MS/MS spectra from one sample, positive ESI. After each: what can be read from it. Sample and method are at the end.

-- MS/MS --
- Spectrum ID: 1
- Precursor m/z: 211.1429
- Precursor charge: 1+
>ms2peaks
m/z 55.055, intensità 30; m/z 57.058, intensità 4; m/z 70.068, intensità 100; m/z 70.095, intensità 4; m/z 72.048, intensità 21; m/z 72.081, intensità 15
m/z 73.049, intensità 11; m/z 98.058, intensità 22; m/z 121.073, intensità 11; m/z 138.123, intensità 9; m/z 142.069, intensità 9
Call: [M+H]+ of C11H18N2O2; a weak lead is Cyclo(proline-leucine), CC(C)CC1NC(=O)C2CCCN2C1=O or something close to it. Some main peaks are unassigned, so the spectrum may be mixed. RT = 76 s

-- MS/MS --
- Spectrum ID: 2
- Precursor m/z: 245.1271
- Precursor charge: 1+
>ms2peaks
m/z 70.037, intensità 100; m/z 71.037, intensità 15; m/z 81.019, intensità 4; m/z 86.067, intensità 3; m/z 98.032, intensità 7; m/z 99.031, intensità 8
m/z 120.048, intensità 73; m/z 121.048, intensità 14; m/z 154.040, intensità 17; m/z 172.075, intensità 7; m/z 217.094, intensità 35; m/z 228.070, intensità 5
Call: Ion formula probably C14H17N2O2+. This scan alone may not settle the call. RT = 78 s

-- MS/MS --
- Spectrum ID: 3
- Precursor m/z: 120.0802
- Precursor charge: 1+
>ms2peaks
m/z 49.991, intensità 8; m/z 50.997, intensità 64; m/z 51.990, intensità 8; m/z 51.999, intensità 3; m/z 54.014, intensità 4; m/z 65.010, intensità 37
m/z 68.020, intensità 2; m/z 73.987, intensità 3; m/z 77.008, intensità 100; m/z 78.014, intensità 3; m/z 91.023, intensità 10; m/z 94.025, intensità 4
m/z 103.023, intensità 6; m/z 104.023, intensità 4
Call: Ion formula probably C8H10N+. This scan alone may not settle the call. Some main peaks are unassigned, so the spectrum may be mixed. RT = 78 s

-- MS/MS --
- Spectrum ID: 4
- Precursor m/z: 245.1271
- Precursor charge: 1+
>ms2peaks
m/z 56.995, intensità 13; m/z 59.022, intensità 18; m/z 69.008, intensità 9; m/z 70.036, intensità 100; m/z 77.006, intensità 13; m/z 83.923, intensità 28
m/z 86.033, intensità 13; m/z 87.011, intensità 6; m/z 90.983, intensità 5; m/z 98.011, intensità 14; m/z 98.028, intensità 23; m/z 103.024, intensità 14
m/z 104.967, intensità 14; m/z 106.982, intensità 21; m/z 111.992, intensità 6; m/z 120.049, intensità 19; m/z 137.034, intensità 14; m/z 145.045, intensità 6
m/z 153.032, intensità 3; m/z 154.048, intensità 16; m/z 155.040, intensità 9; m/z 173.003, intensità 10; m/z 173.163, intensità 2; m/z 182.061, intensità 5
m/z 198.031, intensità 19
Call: Ion formula probably C14H17N2O2+. This scan alone may not settle the call. Some main peaks are unassigned, so the spectrum may be mixed. RT = 79 s

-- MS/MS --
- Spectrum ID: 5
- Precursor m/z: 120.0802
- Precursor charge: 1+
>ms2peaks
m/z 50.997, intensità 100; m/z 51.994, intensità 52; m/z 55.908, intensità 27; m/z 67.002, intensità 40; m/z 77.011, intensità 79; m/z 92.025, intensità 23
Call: Ion formula probably C8H10N+. This scan alone may not settle the call. Some main peaks are unassigned, so the spectrum may be mixed. RT = 79 s

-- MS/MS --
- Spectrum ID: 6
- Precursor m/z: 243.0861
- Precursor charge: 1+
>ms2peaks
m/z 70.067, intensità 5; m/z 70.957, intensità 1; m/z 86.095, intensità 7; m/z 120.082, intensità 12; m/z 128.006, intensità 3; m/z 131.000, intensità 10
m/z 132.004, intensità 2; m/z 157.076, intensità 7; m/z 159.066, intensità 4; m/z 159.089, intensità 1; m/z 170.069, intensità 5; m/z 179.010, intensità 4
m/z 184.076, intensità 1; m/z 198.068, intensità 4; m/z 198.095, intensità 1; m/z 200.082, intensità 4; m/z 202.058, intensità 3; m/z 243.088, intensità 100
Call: Ion formula C12H11N4O2+; adduct and structure open. This scan alone may not settle the call. RT = 80 s

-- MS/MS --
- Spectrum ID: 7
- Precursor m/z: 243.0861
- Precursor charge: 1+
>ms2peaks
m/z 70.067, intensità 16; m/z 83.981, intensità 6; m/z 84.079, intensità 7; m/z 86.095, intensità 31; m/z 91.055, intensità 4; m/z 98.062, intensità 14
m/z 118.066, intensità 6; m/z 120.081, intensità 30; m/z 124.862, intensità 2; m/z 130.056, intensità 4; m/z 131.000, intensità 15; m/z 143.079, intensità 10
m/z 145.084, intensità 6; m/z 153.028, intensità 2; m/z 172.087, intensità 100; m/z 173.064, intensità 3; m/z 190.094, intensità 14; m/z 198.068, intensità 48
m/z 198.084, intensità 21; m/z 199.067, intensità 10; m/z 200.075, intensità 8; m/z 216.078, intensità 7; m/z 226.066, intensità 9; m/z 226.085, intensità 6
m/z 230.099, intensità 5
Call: Fragments with one fitting formula: 120.081 C8H10N+, 86.095 C5H12N+, 84.079 C5H10N+. Commonly read as 120.081 (phenylalanine immonium), 86.095 (leucine or isoleucine immonium), though other structures fit. RT = 80 s

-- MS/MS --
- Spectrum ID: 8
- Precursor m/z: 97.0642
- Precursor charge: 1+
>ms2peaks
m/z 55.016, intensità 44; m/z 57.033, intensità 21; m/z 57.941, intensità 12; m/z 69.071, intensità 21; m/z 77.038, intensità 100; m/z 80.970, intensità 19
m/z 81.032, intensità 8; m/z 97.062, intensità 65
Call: Mass differences fit CO to 69.071. Fragments with one fitting formula: 69.071 C5H9+, 57.033 C3H5O+. RT = 81 s

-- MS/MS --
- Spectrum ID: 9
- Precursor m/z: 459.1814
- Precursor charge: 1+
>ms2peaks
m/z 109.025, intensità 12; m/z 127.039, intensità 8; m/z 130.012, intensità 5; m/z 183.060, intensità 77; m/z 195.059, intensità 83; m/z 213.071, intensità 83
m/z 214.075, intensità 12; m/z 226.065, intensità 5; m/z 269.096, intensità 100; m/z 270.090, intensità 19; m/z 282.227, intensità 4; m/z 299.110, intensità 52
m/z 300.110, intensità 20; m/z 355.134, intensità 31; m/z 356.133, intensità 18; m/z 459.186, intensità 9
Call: C19H32NaO11+; most likely C19H32O11 as [M+Na]+. No structure assigned. Class: Carboxylic acids and derivatives. This scan alone may not settle the call. RT = 84 s.
Candidates for C19H32O11 [M+Na]+, with the chance of each: 35% CC(O)CC(=O)OC(C)CC(=O)OC(C)CC(=O)OC(C)CC(=O)OCC(O)CO; 65% not listed

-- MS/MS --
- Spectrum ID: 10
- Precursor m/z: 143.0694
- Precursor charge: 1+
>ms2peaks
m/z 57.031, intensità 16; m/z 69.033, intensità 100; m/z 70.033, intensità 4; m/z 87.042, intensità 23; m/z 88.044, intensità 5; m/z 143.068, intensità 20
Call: Ion formula C7H11O3+; adduct and structure open. This scan alone may not settle the call. RT = 84 s.
Candidates, with the chance of each: 18% Glycidyl methacrylate, C=C(C)C(=O)OCC1CO1 as [M+H]+; 3% 1,3-dihydroxypropan-2-yl (Z)-but-2-enoate, CC=CC(=O)OC(CO)CO as [M+H-H2O]+; 79% not listed

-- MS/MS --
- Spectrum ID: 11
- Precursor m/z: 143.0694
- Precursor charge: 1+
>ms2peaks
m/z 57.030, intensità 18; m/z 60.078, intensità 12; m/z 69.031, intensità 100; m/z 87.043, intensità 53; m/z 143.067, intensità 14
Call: Ion formula C7H11O3+; adduct and structure open. This scan alone may not settle the call. Some main peaks are unassigned, so the spectrum may be mixed. RT = 85 s

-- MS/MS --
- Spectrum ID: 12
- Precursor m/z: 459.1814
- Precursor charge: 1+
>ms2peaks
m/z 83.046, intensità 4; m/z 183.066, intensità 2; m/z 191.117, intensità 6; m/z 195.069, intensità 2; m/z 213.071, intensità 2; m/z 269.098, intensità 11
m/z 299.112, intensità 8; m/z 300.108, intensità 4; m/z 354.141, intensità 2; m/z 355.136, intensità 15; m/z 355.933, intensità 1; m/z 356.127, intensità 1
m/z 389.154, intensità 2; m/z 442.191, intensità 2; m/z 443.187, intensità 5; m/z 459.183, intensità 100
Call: C19H32NaO11+; most likely C19H32O11 as [M+Na]+. No structure assigned. This scan alone may not settle the call. RT = 87 s.
Candidates for C19H32O11 [M+Na]+, with the chance of each: 35% CC(O)CC(=O)OC(C)CC(=O)OC(C)CC(=O)OC(C)CC(=O)OCC(O)CO; 65% not listed

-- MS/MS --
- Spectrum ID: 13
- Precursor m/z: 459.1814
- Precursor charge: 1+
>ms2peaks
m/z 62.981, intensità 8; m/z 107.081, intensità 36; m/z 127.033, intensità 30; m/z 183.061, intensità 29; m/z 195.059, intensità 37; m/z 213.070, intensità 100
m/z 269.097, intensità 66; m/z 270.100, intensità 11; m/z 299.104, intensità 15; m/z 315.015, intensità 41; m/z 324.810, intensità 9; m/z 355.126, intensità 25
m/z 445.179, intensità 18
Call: C19H32NaO11+; most likely C19H32O11 as [M+Na]+. No structure assigned. This scan alone may not settle the call. RT = 87 s.
Candidates for C19H32O11 [M+Na]+, with the chance of each: 35% CC(O)CC(=O)OC(C)CC(=O)OC(C)CC(=O)OC(C)CC(=O)OCC(O)CO; 65% not listed

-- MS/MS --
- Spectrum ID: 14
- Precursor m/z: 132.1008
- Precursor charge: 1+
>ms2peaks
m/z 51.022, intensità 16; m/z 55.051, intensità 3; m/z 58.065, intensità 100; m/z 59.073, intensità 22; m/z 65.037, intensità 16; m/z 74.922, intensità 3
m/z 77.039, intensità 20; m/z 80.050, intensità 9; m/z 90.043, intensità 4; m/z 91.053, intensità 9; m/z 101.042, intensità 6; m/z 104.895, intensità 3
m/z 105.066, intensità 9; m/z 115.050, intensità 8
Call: C6H14NO2+; most likely C6H13NO2 as [M+H]+. No structure assigned. RT = 87 s.
Candidates, with the chance of each: 29% Alanine betaine, CC(C(=O)[O-])[N+](C)(C)C as [M+H]+; 7% (2-methoxy-2-oxoethyl)-trimethylazanium, COC(=O)C[N+](C)(C)C as [M]+; 4% Beta-alanine betaine, C[N+](C)(C)CCC(=O)[O-] as [M+H]+; 4% (3-hydroxy-2-oxopropyl)-trimethylazanium, C[N+](C)(C)CC(=O)CO as [M]+; 56% not listed

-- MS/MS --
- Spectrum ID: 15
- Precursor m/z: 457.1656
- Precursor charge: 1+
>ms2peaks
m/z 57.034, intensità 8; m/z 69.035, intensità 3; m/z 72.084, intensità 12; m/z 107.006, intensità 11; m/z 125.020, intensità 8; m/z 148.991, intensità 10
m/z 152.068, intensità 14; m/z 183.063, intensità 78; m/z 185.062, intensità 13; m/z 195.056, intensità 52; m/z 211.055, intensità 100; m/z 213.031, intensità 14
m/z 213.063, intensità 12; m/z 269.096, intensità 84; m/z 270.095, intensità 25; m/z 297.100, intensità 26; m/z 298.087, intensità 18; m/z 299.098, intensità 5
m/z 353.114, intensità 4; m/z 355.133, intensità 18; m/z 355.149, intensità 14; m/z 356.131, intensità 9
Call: Fragments with one fitting formula: 57.034 C3H5O+. RT = 89 s

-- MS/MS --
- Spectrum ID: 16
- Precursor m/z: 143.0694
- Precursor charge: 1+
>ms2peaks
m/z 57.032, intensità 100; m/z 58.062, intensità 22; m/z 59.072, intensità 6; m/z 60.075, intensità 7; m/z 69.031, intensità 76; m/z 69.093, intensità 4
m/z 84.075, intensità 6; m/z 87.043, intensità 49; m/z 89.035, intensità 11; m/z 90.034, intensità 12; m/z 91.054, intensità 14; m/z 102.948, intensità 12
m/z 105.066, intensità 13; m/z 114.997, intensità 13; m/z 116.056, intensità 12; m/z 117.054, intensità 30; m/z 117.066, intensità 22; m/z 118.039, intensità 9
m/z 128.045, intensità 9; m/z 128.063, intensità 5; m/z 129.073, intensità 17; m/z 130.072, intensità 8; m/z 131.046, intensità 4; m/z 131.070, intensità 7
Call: C7H11O3+; most likely C7H10O3 as [M+H]+. No structure assigned. RT = 89 s

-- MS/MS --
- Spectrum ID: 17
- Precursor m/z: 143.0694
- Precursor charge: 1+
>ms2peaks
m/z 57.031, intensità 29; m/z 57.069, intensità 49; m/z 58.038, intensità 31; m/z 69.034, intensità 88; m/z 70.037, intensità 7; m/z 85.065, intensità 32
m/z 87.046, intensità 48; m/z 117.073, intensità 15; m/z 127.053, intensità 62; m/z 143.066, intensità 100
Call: Mass differences fit C3H2O3 to 57.069. Fragments with one fitting formula: 57.069 C4H9+. RT = 96 s

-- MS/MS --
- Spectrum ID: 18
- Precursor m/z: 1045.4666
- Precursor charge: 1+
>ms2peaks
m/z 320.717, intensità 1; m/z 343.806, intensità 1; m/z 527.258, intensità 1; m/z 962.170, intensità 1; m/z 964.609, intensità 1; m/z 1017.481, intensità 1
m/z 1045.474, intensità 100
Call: Ion formula C46H77O26+; adduct and structure open. This ion alone may not settle the call. RT = 97 s

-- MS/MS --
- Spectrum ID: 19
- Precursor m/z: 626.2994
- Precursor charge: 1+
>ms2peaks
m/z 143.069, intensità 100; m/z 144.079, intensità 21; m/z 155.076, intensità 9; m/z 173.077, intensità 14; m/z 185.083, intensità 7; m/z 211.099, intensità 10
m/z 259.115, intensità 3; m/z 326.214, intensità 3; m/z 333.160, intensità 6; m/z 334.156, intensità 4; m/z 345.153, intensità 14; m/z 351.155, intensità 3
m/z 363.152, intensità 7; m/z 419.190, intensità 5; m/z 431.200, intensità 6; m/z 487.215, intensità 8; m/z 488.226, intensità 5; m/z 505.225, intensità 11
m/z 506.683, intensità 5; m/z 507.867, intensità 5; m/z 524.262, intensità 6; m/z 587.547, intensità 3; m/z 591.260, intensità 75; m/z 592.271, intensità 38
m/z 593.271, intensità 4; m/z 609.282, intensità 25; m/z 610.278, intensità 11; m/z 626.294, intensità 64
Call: Mass differences fit H2O + NH3 to 591.260. C27H48NO15+; most likely C27H44O15 as [M+NH4]+. No structure assigned. This scan alone may not settle the call. RT = 103 s

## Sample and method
Species: Antarctic bacteria
Instrument: Agilent QTOF
Preparation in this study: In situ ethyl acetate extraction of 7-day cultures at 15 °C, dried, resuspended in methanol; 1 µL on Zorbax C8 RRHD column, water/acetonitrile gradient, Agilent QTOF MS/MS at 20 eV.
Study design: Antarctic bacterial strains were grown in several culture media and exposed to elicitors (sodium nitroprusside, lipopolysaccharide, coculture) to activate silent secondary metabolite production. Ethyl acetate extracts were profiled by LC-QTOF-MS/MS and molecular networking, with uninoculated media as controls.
Run details: treatment: sodium nitroprusside (SNP); medium: CGA
Dataset: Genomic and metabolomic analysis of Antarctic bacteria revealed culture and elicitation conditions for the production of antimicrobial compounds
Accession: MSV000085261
